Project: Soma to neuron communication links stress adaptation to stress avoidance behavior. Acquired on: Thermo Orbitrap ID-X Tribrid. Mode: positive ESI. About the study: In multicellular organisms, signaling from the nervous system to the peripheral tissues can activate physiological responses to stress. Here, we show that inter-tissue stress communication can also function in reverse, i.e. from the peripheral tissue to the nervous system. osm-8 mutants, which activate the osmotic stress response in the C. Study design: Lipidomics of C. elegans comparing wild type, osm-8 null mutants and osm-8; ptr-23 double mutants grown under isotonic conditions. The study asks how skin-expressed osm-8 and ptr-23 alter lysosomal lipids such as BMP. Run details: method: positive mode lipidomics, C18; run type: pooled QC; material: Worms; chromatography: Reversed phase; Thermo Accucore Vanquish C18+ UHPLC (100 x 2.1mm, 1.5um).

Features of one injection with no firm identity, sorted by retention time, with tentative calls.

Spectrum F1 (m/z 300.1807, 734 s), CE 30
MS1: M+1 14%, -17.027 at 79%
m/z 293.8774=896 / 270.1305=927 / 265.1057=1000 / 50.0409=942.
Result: Tentative composition C15H26NO5+. This ion alone may not settle the call. Some main peaks are unassigned, so the spectrum may be mixed.

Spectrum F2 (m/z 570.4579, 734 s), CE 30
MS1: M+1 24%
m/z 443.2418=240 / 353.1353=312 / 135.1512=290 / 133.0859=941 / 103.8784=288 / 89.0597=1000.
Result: Likely formula C29H60O9 ([M+NH4]+, ion C29H64NO9+). Likely class: Organooxygen compounds. This scan alone may not settle the call. Confidence 0.86.
Fragment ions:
  m/z 133.0859 C6H13O3+
  m/z 89.0597 C4H9O2+
Structure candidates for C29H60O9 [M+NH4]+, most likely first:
  CCCCCCCCCCCCCOCCOCCOCCOCCOCCOCCOCCOCCO, p=0.29
  CC(C)CCCCCCCCCCOCCOCCOCCOCCOCCOCCOCCOCCO, p=0.04
  CCCCCCCCCCCCOCC(C)OCCOCCOCCOCCOCCOCCOCCO, p=0.03
  other, p=0.64

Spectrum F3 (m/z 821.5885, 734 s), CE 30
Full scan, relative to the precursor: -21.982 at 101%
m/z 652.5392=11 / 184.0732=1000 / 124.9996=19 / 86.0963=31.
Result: Tentatively CCC=CCC=CCC=CCC=CCC=CCCCCCC(=O)OC(COC(=O)CCCCCCCCCC=CCCCCCC)COP(=O)(O)OCCN(C)C or a related isomer (C47H82NO8P, [M+H]+). What was isolated is the M+1 isotope of that ion. Confidence 0.52.

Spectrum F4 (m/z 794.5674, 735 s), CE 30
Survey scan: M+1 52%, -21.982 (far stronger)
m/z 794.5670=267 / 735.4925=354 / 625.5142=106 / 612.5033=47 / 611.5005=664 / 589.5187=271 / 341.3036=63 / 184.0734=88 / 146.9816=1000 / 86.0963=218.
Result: Tentative composition C43H82NNaO8P+. Likely class: Glycerophospholipids. Confidence 0.67.
Fragment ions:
  m/z 794.5670 C43H82NNaO8P+ precursor
  m/z 735.4925 C40H73NaO8P+ loss of C3H9N
  m/z 589.5187 C38H69O4+
  m/z 341.3036 C21H41O3+
  m/z 146.9816 C2H5NaO4P+
  m/z 86.0963 C5H12N+

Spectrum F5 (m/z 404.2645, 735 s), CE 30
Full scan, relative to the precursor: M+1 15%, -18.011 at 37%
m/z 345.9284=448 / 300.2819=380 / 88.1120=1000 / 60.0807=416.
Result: Tentative composition C20H38NO7+. This ion alone may not settle the call. Confidence 0.70.
Fragment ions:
  m/z 88.1120 C5H14N+
  m/z 60.0807 C3H10N+

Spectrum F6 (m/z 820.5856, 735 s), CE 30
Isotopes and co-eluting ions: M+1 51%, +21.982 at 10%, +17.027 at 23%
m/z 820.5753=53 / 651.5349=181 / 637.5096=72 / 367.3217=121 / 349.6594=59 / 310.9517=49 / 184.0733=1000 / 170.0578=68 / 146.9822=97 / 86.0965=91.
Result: Likely formula C47H82NO8P ([M+H]+, ion C47H83NO8P+). Likely class: Glycerophospholipids. Confidence 0.95.
Fragment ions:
  m/z 820.5753 C47H83NO8P+ precursor
  m/z 651.5349 C43H71O4+ loss of C4H12NO4P
  m/z 367.3217 C26H41N+•
  m/z 184.0733 C5H15NO4P+
  m/z 170.0578 C4H13NO4P+
  m/z 86.0965 C5H12N+
Structure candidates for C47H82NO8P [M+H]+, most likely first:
  CCC=CCC=CCC=CCC=CCC=CCCCC(=O)OC(COC(=O)CCCCCCCCCC=CCCCCCCCC)COP(=O)(O)OCCN(C)C, p=0.30
  other, p=0.70

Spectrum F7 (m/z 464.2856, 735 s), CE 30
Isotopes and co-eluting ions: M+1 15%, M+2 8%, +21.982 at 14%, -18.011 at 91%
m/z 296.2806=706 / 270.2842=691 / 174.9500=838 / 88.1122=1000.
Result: Tentative composition C22H42NO9+. This ion alone may not settle the call.

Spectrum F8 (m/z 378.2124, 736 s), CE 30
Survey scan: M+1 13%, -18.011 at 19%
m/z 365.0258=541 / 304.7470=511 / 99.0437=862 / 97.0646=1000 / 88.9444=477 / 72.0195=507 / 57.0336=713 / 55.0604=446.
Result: Tentative composition C17H32NO8+. This scan alone may not settle the call. Confidence 0.84.
Fragment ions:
  m/z 99.0437 C5H7O2+
  m/z 97.0646 C6H9O+
  m/z 57.0336 C3H5O+
